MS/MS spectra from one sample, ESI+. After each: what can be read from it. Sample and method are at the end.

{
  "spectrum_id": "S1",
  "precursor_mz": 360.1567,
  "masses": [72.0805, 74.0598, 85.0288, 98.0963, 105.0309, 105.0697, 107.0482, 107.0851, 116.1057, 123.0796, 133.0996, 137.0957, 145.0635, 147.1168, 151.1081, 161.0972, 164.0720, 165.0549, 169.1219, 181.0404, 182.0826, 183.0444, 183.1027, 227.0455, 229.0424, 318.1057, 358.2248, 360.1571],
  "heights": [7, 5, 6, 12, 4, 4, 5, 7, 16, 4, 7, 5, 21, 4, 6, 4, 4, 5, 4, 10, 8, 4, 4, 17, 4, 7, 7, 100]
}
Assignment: By mass alone: 169.1219 C10H17O2+, 147.1168 C11H15+, 137.0957 C9H13O+, 107.0851 C8H11+, 105.0697 C8H9+, 98.0963 C6H12N+, 85.0288 C4H5O2+, 74.0598 C3H8NO+, 72.0805 C4H10N+. No formula scored well. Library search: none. tR 206 s.

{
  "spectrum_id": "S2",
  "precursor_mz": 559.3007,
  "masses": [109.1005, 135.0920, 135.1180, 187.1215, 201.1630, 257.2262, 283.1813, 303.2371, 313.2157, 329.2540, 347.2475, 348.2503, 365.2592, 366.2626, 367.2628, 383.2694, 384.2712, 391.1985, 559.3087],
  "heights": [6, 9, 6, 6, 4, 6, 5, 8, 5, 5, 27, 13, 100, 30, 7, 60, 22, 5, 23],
  "ann": ["C8H13+", "C8H11N2+", "", "C12H15N2+", "C15H21+", "C19H29+", "", "", "C21H29O2+", "", "C24H31N2+", "", "C24H33N2O+ (C6H10O7 lost)", "", "", "C24H35N2O2+ (C6H8O6 lost)", "", "", ""]
}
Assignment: Tentative composition C30H43N2O8+. Estimated probability 0.68. tR 296 s.

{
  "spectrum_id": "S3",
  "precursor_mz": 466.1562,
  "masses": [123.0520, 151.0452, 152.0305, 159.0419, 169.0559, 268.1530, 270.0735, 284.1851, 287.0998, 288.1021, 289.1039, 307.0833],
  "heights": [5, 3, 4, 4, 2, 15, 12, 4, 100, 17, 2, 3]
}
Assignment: No formula scored well. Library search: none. tR 93 s.

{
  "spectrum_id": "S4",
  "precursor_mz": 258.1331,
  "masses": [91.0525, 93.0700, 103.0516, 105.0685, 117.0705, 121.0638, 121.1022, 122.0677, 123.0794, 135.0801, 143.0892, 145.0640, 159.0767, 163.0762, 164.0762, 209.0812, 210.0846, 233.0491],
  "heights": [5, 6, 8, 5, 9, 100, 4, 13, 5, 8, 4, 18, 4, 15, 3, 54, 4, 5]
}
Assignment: By mass alone: 135.0801 C9H11O+, 93.0700 C7H9+. No formula scored well. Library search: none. tR 199 s.

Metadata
Sample origin: Homo sapiens
Instrument: maXis
Study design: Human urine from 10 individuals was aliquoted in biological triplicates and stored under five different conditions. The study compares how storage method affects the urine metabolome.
Treatment: flash freeze
Material: urine
Project: Urine Storage Study 5.16.22
Repository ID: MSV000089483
